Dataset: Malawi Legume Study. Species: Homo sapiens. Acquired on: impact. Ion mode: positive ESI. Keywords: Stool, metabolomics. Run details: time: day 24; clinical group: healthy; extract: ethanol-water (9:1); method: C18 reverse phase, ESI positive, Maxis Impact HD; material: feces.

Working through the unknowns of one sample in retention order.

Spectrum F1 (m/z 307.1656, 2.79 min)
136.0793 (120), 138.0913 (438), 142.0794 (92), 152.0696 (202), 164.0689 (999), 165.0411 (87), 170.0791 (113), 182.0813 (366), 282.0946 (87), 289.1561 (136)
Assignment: Likely formula C16H22N2O4 ([M+H]+, ion C16H23N2O4+).

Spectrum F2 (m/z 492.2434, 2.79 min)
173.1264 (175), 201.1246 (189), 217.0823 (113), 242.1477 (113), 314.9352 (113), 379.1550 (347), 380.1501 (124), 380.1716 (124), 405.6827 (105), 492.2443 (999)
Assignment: The ion is C21H35N5NaO7+. Another ion of the same compound would help confirm this.

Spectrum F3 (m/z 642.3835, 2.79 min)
129.0704 (200, C10H9+), 187.1042 (313), 213.1230 (212, C10H17N2O3+), 214.1418 (243, C7H16N7O+), 300.1878 (243, C9H26N5O6+), 325.1865 (450), 343.1977 (345), 456.2806 (298), 625.3709 (212), 642.3817 (999, precursor)
Assignment: Likely formula C29H51N7O9 ([M+H]+, ion C29H52N7O9+). A better scan would help confirm this.

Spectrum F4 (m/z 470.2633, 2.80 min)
101.0702 (379, C4H9N2O+), 183.1138 (242, C9H15N2O2+), 211.1099 (176, C13H13N3+•), 242.1518 (177), 243.1384 (289, C16H19O2+), 260.1622 (286), 339.1664 (999), 340.1706 (226), 452.2475 (158), 470.2619 (279, precursor)
Assignment: Likely formula C26H35N3O5 ([M+H]+, ion C26H36N3O5+). A better scan would help confirm this.
Chance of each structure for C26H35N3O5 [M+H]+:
COc1cc(C=CC(=O)NCCCCNCCCNC(=O)CCc2ccc(O)cc2)ccc1O (in silico) (0.11)
COc1cc(C=CC(=O)NCCCNCCCCNC(=O)CCc2ccc(O)cc2)ccc1O (in silico) (0.06)
none of these (0.83)

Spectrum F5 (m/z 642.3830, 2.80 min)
101.0689 (247), 187.1040 (363), 196.1437 (257, C10H18N3O+), 214.1550 (620, C10H20N3O2+), 325.1870 (272), 326.1848 (242), 343.2001 (358), 438.2732 (252), 485.7448 (308), 642.3797 (999, precursor)
Assignment: Likely formula C29H51N7O9 ([M+H]+, ion C29H52N7O9+). A better scan would help confirm this.

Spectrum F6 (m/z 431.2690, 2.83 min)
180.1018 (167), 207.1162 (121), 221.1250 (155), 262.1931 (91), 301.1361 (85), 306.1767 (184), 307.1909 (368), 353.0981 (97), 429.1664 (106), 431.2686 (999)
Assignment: Unassigned.

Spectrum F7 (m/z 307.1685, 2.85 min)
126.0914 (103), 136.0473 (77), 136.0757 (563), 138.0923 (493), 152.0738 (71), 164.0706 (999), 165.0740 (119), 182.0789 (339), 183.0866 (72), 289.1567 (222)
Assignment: Precursor loses H2O to 289.1567. Tentative formulas, best first: C13H27N2O4S+, score 0.29.

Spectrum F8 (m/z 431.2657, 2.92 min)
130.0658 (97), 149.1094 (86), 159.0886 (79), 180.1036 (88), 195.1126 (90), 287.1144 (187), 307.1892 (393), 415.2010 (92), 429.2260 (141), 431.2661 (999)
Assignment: Small ions: 130.0658 C9H8N+. Possible markers: 130.0658 (indole methylene).

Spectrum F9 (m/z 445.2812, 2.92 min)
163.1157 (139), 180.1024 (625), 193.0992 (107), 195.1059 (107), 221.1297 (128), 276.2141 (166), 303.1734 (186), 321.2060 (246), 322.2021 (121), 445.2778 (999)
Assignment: Unassigned.

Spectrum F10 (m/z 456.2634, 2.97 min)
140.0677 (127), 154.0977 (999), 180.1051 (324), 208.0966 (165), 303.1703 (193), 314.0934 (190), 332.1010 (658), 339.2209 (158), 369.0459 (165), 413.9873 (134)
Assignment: Not annotated.

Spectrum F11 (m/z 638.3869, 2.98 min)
183.1517 (196), 186.1228 (268), 211.1509 (144), 213.1260 (141), 215.1413 (754, C13H17N3+•), 311.1810 (216), 424.2481 (127, C23H36O7+•), 425.2773 (602), 602.0298 (124), 638.3896 (999, precursor)
Assignment: Likely formula C30H51N7O8 ([M+H]+, ion C30H52N7O8+). Class: Polypeptides. A better scan would help confirm this.

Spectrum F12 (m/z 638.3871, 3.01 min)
183.1470 (221), 186.1205 (156), 211.1466 (221), 214.1178 (125, C9H16N3O3+), 215.1398 (999, C10H19N2O3+), 216.1452 (120), 424.2522 (221, C15H34N7O7+), 425.2734 (555), 426.2791 (161), 638.3882 (720, precursor)
Assignment: Likely formula C30H51N7O8 ([M+H]+, ion C30H52N7O8+). Class: Polypeptides. A better scan would help confirm this.

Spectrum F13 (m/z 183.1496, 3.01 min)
131.9764 (57), 141.9577 (97), 151.0751 (75), 156.1382 (999, C9H18NO+), 157.1353 (68), 158.9702 (64), 159.9727 (139), 172.0747 (73), 180.9715 (66), 183.1494 (504, precursor)
Assignment: Likely formula C10H18N2O ([M+H]+, ion C10H19N2O+). A better scan would help confirm this.

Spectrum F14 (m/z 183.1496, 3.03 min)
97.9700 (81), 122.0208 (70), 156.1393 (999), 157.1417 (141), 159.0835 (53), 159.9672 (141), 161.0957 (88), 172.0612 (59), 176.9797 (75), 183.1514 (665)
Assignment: Precursor loses HCN to 156.1393. Small ions: 156.1393 C9H18NO+.

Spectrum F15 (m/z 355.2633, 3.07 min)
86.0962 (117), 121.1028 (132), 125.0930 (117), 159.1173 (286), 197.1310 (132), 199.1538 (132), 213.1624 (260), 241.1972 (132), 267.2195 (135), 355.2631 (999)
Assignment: Small ions: 159.1173 C12H15+, 86.0962 C5H12N+. Possible markers: 86.0962 (leucine or isoleucine immonium).

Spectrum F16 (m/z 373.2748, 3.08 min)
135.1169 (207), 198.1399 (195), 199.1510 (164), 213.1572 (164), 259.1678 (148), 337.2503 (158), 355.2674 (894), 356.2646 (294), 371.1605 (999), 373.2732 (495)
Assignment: Best ion formula, uncertain: C24H37O3+.

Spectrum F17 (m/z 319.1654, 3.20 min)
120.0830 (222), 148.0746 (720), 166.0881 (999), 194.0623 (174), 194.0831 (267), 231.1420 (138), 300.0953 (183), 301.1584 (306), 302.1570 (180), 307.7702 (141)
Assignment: The ion is C17H23N2O4+. A better scan would help confirm this. Much of the strong signal is not assigned to this ion.

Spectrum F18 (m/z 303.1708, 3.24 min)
124.0757 (119, C7H10NO+), 125.0841 (90), 180.1016 (999, C10H14NO2+), 181.1014 (231, C14H13+), 188.0716 (65, C11H10NO2+), 192.0703 (66), 265.0690 (65), 301.1279 (74), 301.1633 (65), 303.1695 (276)
Assignment: Likely formula C17H22N2O3 ([M+H]+, ion C17H23N2O3+).

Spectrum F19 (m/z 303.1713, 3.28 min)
124.0752 (110, C7H10NO+), 138.0923 (36), 162.0916 (44, C10H12NO+), 180.1014 (999, C10H14NO2+), 181.1057 (90), 257.1281 (39), 258.2031 (45), 285.1184 (53), 301.2089 (47), 303.1671 (124, precursor)
Assignment: Best ion formula, uncertain: C17H23N2O3+.

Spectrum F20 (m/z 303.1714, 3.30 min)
112.9886 (60), 124.0744 (274), 138.0882 (117), 180.1014 (999, C10H14NO2+), 181.1032 (88), 203.0287 (61), 232.0957 (51, C13H14NO3+), 257.1266 (82), 286.1278 (60), 303.1711 (86, precursor)
Assignment: Best ion formula, uncertain: C17H23N2O3+.

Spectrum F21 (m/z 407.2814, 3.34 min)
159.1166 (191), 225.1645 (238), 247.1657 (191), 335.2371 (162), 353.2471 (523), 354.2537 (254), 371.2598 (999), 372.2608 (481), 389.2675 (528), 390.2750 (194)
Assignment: Precursor loses 2 H2O to 371.2598. Small ions: 159.1166 C12H15+.

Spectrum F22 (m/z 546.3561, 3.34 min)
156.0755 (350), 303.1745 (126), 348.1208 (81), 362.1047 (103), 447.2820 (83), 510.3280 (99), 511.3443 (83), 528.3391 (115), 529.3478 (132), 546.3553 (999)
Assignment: Best ion formula, uncertain: C30H48N3O6+. A better scan would help confirm this.

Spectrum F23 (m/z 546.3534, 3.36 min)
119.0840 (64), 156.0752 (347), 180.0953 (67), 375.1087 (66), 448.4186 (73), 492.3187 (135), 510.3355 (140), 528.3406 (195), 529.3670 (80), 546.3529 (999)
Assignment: Best ion formula, uncertain: C30H48N3O6+.

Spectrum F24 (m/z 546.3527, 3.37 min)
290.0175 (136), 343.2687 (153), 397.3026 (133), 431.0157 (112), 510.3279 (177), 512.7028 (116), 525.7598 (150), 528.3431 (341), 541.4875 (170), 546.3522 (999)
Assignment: Best ion formula, uncertain: C30H48N3O6+. A better scan would help confirm this.

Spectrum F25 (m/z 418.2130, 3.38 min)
111.0444 (92, C6H7O2+), 212.9506 (112), 217.2012 (97), 219.0972 (149), 220.0974 (140, C12H14NO3+), 235.1268 (112), 248.1176 (90, C16H14N3+), 277.1749 (114), 294.1407 (746, C23H18+•), 418.2142 (999, precursor)
Assignment: Best ion formula, uncertain: C25H28N3O3+. A better scan would help confirm this.
Chance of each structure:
Milveterol, O=CNc1cc(C(O)CNCCc2ccc(NCC(O)c3ccccc3)cc2)ccc1O as [M+H-H2O]+ (0.09)
CCc1cc(C(=O)OOCc2ccccc2)c(C)nc1-c1ccc2c(ccn2C)c1 as [M+NH4]+ (0.03)
none of these (0.88)

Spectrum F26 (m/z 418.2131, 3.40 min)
220.1020 (142), 221.1154 (121, C11H15N3O2+•), 233.1038 (98), 235.1225 (199, C16H15N2+), 249.1415 (144), 278.1039 (121, C17H14N2O2+•), 294.1355 (999, C18H18N2O2+•), 295.1431 (343, C18H19N2O2+), 302.9419 (101), 418.2153 (558, precursor)
Assignment: Likely formula C25H27N3O3 ([M+H]+, ion C25H28N3O3+). A better scan would help confirm this.

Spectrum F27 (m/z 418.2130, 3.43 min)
85.0650 (76, C5H9O+), 120.0769 (69, C3H10N3O2+), 123.1184 (70), 220.1012 (79), 234.1116 (130, C13H16NO3+), 235.1204 (79), 294.1372 (999, C18H18N2O2+•), 295.1433 (190), 416.2954 (739), 418.2147 (623, precursor)
Assignment: Likely formula C25H27N3O3 ([M+H]+, ion C25H28N3O3+). A better scan would help confirm this.
Chance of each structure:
Milveterol, O=CNc1cc(C(O)CNCCc2ccc(NCC(O)c3ccccc3)cc2)ccc1O as [M+H-H2O]+ (0.07)
CCc1cc(C(=O)OOCc2ccccc2)c(C)nc1-c1ccc2c(ccn2C)c1 as [M+NH4]+ (0.05)
none of these (0.88)

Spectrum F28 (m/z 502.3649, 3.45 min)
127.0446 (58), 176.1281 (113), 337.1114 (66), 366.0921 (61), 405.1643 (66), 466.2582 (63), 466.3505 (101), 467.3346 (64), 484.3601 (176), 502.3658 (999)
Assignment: Unknown.

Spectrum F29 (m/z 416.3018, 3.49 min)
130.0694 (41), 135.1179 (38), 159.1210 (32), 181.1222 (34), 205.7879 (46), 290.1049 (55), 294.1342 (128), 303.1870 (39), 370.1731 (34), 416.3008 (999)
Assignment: Small ions: 135.1179 C10H15+.

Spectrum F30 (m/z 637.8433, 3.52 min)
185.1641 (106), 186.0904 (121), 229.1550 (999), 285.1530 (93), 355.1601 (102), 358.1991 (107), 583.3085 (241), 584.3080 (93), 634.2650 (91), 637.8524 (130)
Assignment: Unassigned.

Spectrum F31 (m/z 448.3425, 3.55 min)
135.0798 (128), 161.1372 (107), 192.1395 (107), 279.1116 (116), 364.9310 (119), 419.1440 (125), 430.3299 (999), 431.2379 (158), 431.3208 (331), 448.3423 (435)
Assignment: Best ion formula, uncertain: C27H46NO4+.

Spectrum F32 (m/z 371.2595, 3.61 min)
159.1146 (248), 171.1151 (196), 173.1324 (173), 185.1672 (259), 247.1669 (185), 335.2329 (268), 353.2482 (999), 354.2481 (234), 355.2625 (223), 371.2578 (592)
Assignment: The ion is C24H35O3+.

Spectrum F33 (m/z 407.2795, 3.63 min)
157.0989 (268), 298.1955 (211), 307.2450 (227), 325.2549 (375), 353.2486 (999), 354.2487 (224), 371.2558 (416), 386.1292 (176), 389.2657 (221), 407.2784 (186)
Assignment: The ion is C24H39O5+.

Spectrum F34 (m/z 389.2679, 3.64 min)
157.1010 (186, C12H13+), 199.1499 (142), 245.1491 (128), 324.6683 (193), 353.2470 (981, C24H33O2+), 354.2407 (128), 355.2609 (151), 371.2571 (999, C24H35O3+), 372.2598 (229), 387.2431 (134)
Assignment: Likely formula C24H36O4 ([M+H]+, ion C24H37O4+).
Chance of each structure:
3,12-Diketocholanic acid, CC(CCC(=O)O)C1CCC2C3CCC4CC(=O)CCC4(C)C3CC(=O)C12C as [M+H]+ (0.34)
3beta,7alpha,12alpha-Trihydroxychol-5-en-24-oic Acid, CC(CCC(=O)O)C1CCC2C3C(O)C=C4CC(O)CCC4(C)C3CC(O)C12C as [M+H-H2O]+ (0.04)
none of these (0.62)
